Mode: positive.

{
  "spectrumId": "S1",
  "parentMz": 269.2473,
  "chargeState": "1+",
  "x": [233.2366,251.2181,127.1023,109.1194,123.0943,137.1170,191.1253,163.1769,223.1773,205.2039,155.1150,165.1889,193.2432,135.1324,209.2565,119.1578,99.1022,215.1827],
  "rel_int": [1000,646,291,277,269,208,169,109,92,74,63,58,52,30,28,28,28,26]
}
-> Ion formula probably C17H33O2+. This scan alone may not settle the call. Much of the strong signal is not assigned to this ion. Retention time: 863 s.

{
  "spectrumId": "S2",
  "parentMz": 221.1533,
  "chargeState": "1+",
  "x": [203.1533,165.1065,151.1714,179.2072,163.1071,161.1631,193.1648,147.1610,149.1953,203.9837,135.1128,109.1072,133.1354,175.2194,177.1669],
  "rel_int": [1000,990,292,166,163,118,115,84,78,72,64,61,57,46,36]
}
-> Ion formula C14H21O2+; adduct and structure open. This scan alone may not settle the call. Much of the strong signal is not assigned to this ion. Retention time: 864 s.

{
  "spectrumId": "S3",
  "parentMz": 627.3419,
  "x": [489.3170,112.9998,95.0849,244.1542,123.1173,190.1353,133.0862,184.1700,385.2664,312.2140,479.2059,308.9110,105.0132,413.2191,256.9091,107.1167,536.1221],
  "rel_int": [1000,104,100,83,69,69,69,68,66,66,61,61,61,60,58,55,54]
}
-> Small ions: 133.0862 C6H13O3+, 123.1173 C9H15+, 95.0849 C7H11+. Formula: undetermined. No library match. Retention time: 869 s.

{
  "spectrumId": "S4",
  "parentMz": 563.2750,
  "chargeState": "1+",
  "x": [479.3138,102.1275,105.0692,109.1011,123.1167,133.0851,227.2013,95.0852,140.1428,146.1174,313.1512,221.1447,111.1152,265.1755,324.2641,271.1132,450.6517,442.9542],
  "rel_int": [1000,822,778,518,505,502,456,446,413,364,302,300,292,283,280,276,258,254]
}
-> Small ions: 123.1167 C9H15+, 109.1011 C8H13+, 105.0692 C8H9+, 102.1275 C6H16N+, 95.0852 C7H11+. Formula: undetermined. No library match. Retention time: 876 s.

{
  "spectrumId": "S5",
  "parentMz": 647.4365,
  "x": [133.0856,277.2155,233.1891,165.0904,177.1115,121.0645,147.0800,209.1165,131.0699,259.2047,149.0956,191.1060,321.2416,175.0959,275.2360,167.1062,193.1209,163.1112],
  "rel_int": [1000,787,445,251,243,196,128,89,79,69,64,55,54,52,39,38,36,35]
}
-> Fragment formulas: 277.2155 C18H29O2+, 133.0856 C6H13O3+. Tentatively Oxtoxynol-10, CC(C)(C)CC(C)(C)c1ccc(OCCOCCOCCOCCOCCOCCOCCOCCOCCOCCO)cc1 or a related isomer (C34H62O11, [M+H]+). Estimated probability 0.51. Retention time: 879 s.
Ranked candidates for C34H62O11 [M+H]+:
Oxtoxynol-10, CC(C)(C)CC(C)(C)c1ccc(OCCOCCOCCOCCOCCOCCOCCOCCOCCOCCO)cc1 0.28
CCCCCCCCc1ccc(OCCOCCOCCOCCOCCOCCOCCOCCOCCOCCO)cc1 0.10
CC(C)(C)CC(C)(C)c1ccccc1OCCOCCOCCOCCOCCOCCOCCOCCOCCOCCO 0.04
something else 0.58

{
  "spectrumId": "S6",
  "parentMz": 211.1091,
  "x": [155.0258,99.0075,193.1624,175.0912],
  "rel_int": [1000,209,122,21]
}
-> Ion formula probably C8H20O4P+. Much of the strong signal is not assigned to this ion. Retention time: 904 s.

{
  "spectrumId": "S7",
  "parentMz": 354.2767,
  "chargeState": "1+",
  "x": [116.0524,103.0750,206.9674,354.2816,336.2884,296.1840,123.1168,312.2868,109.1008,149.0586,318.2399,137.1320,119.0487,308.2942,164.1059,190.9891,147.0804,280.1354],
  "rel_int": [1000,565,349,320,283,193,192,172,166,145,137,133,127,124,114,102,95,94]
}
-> Small ions: 137.1320 C10H17+, 123.1168 C9H15+, 109.1008 C8H13+. Formula: undetermined. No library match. Retention time: 905 s.

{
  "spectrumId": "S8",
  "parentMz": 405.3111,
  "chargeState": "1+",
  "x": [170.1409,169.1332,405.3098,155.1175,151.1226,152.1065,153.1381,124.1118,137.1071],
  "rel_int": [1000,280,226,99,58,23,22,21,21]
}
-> Tentative formulas, best first: C24H41N2O3+, score 0.67. The first would be C24H40N2O3 as [M+H]+. If C24H41N2O3+: fragment formulas: 169.1332 C9H17N2O+, 155.1175 C8H15N2O+. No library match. Retention time: 917 s.

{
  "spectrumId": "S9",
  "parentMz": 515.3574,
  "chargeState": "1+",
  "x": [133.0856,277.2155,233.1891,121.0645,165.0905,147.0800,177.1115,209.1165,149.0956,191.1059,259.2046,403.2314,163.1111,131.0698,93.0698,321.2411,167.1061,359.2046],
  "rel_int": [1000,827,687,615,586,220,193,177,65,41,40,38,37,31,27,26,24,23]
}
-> Fragments: 277.2155 C18H29O2+, 233.1891 C16H25O+, 165.0905 C10H13O2+, 121.0645 C8H9O+. Tentatively CC(C)(C)CC(C)(C)c1ccc(OCCOCCOCCOCCOCCOCCOCCO)cc1 or a related isomer (C28H50O8, [M+H]+). Likely class: Benzene and substituted derivatives. Estimated probability 0.52. Retention time: 919 s.
Ranked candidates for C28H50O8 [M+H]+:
CC(C)(C)CC(C)(C)c1ccc(OCCOCCOCCOCCOCCOCCOCCO)cc1 0.39
CCCCCCCCc1ccc(OCCOCCOCCOCCOCCOCCOCCO)cc1 0.03
something else 0.58

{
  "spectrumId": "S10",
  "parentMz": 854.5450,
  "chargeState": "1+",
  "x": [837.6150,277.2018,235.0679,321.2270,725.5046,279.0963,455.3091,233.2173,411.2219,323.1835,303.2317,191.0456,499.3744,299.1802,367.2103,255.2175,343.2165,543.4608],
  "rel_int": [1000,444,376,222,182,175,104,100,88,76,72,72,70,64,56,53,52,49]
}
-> Precursor loses C5H7NO3 to 725.5046. Ion formula C42H80NO16+; adduct and structure open. This scan alone may not settle the call. Estimated probability 0.97. Retention time: 923 s.

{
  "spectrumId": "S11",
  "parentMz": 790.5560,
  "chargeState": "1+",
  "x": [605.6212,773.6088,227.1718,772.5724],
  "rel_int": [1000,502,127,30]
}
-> Ion formula probably C42H81NO10P+. Estimated probability 0.51. Retention time: 928 s.

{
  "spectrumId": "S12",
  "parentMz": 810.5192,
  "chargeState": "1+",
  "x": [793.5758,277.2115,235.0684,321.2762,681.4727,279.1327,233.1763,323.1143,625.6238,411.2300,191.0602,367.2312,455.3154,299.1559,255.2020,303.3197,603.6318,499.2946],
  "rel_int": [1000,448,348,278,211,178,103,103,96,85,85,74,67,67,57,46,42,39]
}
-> Precursor loses C5H7NO3 to 681.4727. Ion formula C40H76NO15+; adduct and structure open. This scan alone may not settle the call. Much of the strong signal is not assigned to this ion. Retention time: 931 s.

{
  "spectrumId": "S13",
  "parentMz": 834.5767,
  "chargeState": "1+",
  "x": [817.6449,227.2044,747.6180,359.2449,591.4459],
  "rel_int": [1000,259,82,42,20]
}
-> Ion formula probably C40H84NO16+. This scan alone may not settle the call. Much of the strong signal is not assigned to this ion. Retention time: 933 s.

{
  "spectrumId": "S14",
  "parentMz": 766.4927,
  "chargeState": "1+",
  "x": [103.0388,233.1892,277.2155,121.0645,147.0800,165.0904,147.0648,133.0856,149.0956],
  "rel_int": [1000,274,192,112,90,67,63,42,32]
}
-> Assigned ions: 277.2155 C18H29O2+, 233.1892 C16H25O+, 103.0388 C4H7O3+. Tentatively CCCCCCCCc1ccc(OCCOCCOCCOCCOCCOCCOCCOCCOCCOCCOCCOCC(=O)O)cc1 or a related isomer (C38H68O14, [M+NH4]+). Estimated probability 0.51. Retention time: 944 s.
Ranked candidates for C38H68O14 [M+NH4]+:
CCCCCCCCc1ccc(OCCOCCOCCOCCOCCOCCOCCOCCOCCOCCOCCOCC(=O)O)cc1 0.20
CC(C)(C)CC(C)(C)c1ccc(OCCOCCOCCOCCOCCOCCOCCOCCOCCOCCOCCOCC(=O)O)cc1 (in silico) 0.13
something else 0.67

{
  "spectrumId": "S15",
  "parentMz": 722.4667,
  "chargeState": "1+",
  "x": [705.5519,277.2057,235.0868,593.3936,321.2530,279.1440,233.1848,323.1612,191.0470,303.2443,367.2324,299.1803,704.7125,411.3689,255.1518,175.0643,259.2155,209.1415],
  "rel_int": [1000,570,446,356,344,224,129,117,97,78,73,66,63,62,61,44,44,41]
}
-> Ion formula C36H68NO13+; adduct and structure open. This scan alone may not settle the call. Retention time: 962 s.

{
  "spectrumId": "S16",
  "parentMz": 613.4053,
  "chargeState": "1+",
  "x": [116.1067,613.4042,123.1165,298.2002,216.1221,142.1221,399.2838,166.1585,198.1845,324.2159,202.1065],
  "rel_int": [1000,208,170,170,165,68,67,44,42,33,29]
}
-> Fragment formulas: 298.2002 C16H28NO4+, 216.1221 C10H18NO4+, 123.1165 C9H15+, 116.1067 C6H14NO+. Likely formula C32H56N2O9 ([M+H]+, ion C32H57N2O9+). Estimated probability 0.77. Retention time: 966 s.

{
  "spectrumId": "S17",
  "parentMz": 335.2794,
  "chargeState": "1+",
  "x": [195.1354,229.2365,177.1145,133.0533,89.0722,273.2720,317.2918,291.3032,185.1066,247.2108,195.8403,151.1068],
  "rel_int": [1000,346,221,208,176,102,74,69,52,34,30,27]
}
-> Ion formula C18H39O5+; adduct and structure open. This scan alone may not settle the call. Much of the strong signal is not assigned to this ion. Retention time: 970 s.

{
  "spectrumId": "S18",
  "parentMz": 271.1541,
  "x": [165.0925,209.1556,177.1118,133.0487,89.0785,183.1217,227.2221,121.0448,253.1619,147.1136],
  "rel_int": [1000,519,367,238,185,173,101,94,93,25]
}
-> Ion formula C14H23O5+; adduct and structure open. This scan alone may not settle the call. Retention time: 975 s.

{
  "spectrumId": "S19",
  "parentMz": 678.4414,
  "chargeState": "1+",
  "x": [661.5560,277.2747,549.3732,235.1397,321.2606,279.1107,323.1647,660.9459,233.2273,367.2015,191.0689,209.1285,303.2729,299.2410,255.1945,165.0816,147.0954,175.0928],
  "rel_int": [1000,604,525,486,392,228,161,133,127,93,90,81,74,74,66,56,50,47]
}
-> Ion formula C34H64NO12+; adduct and structure open. This scan alone may not settle the call. Estimated probability 0.97. Retention time: 978 s.

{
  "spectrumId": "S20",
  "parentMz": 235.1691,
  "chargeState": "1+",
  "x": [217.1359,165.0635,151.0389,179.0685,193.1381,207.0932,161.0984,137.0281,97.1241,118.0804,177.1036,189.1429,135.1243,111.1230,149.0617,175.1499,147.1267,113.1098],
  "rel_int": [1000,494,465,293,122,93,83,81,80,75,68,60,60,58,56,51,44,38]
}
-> Ion formula C15H23O2+; adduct and structure open. This scan alone may not settle the call. Much of the strong signal is not assigned to this ion. Retention time: 980 s.

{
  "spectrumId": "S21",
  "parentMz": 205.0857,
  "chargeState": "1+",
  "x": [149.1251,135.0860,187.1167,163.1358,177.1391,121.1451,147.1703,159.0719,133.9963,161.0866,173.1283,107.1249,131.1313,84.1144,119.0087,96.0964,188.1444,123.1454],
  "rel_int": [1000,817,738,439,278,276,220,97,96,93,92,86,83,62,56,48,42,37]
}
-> Ion formula C12H13O3+; adduct and structure open. This scan alone may not settle the call. Much of the strong signal is not assigned to this ion. Retention time: 981 s.

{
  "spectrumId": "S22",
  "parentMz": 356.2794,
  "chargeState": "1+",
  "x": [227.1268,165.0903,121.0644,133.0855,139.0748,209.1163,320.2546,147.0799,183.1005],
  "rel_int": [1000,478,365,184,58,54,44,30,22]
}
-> Fragment formulas: 227.1268 C12H19O4+, 165.0903 C10H13O2+. Tentatively CC(C)(C)CC(C)(C)c1ccc(OCCOCCOCCO)cc1 or a related isomer (C20H34O4, [M+NH4]+). Likely class: Benzene and substituted derivatives. Estimated probability 0.52. Retention time: 984 s.
Ranked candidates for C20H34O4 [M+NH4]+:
CC(C)(C)CC(C)(C)c1ccc(OCCOCCOCCO)cc1 0.38
CCCCCC(C)(C)c1ccc(OCCOCCOCCO)cc1 0.06
something else 0.56

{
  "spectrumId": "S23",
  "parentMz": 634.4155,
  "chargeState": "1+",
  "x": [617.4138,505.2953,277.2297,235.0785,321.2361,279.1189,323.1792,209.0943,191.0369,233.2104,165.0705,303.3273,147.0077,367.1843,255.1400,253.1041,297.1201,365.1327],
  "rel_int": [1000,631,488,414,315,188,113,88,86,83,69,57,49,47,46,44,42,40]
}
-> Ion formula C32H60NO11+; adduct and structure open. This scan alone may not settle the call. Much of the strong signal is not assigned to this ion. Retention time: 996 s.

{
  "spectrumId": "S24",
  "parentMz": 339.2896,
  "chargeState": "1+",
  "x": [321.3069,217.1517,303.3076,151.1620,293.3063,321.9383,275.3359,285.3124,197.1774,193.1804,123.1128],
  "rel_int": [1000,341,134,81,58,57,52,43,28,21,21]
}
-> Ion formula C21H39O3+; adduct and structure open. This scan alone may not settle the call. Much of the strong signal is not assigned to this ion. Retention time: 998 s.

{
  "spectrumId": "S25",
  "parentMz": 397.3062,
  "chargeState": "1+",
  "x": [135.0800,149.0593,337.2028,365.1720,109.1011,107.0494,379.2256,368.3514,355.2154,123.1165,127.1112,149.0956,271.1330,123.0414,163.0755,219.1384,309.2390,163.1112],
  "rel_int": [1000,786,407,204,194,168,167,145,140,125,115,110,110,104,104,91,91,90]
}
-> Small ions: 123.1165 C9H15+, 109.1011 C8H13+. Formula: undetermined. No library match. Retention time: 1010 s.

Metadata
Sample origin: Homo sapiens
Instrument: LTQ Orbitrap Velos
Treatment: icMERS-CoV infection
Method: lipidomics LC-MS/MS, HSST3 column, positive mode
Time: 36 h
Material: primary lung fibroblasts
Title: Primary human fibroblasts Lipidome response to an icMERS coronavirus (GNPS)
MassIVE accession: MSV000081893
